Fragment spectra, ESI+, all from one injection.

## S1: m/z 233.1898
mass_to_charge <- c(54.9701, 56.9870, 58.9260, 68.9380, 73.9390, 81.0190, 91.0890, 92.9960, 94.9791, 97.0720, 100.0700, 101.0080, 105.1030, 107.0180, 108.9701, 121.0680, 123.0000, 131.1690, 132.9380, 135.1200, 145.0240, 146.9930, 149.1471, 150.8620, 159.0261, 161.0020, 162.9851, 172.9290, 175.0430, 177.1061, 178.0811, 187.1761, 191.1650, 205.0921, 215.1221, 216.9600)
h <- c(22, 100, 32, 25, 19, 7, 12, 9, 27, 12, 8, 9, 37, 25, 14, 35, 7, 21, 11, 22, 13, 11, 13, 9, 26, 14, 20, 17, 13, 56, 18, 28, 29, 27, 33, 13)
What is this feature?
Ion formula probably C16H25O+. Much of the strong signal is not assigned to this ion. It comes off at 56.2 min.

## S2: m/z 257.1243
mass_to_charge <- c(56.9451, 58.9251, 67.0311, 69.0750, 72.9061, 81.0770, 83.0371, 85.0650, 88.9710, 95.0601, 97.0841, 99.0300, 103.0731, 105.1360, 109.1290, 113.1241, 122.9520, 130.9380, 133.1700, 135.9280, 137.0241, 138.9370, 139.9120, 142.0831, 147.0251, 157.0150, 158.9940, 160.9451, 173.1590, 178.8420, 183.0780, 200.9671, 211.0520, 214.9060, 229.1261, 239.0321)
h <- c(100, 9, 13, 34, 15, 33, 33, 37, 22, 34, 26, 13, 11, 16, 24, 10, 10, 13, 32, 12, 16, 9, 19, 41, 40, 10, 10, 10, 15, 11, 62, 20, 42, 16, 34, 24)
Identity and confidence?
Unknown. It comes off at 56.2 min.

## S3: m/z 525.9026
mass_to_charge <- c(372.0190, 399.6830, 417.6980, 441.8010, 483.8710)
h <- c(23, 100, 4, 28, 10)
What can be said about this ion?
Reads as inorganic or metal-containing ion. It comes off at 56.2 min.

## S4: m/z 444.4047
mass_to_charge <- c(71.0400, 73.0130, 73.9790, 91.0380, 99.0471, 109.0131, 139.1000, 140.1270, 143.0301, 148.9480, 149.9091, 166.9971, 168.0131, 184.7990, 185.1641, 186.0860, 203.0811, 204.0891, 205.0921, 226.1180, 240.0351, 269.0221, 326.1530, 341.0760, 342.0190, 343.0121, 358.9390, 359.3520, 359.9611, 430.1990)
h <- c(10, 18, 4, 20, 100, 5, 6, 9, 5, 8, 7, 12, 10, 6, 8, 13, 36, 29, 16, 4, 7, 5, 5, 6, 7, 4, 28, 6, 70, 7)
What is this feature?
Composition C26H54NO4+; not identified further. A better scan would help confirm this. Much of the strong signal is not assigned to this ion. It comes off at 56.2 min.

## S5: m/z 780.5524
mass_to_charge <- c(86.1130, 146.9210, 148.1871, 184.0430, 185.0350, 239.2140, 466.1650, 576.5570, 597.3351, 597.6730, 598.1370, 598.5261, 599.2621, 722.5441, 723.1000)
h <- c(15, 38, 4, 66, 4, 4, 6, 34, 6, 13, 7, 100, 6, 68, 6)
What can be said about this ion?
Ion formula probably C44H79NO8P+. A better scan would help confirm this. It comes off at 56.3 min.

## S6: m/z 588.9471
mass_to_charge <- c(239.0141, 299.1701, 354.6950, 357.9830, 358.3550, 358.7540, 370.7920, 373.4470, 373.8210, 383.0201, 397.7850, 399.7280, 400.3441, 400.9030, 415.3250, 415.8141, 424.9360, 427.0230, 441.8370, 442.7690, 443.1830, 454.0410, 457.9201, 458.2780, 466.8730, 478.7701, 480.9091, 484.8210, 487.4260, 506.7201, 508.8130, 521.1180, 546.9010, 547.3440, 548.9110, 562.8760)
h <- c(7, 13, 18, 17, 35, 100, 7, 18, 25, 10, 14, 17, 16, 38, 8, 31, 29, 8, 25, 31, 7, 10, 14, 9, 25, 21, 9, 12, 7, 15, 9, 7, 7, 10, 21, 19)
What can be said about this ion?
Reads as inorganic or metal-containing ion. It comes off at 56.3 min.

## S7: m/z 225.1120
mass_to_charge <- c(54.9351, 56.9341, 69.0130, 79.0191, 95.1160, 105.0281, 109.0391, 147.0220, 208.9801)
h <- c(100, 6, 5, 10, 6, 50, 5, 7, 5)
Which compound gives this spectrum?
Composition C12H17O4+; not identified further. A better scan would help confirm this. It comes off at 56.3 min.

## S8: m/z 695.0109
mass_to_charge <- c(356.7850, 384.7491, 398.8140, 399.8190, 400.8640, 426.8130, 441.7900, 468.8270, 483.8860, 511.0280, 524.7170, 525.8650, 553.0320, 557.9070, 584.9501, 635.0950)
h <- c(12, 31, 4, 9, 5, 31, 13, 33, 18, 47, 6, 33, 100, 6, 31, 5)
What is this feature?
Reads as inorganic or metal-containing ion. It comes off at 56.3 min.

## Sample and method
Species: Homo sapiens
Acquired on: Orbitrap Eclipse
Sample: material: plasma (NIST SRM 1950 reference material); method: MS/MS in quadrupole linear ion trap
Title: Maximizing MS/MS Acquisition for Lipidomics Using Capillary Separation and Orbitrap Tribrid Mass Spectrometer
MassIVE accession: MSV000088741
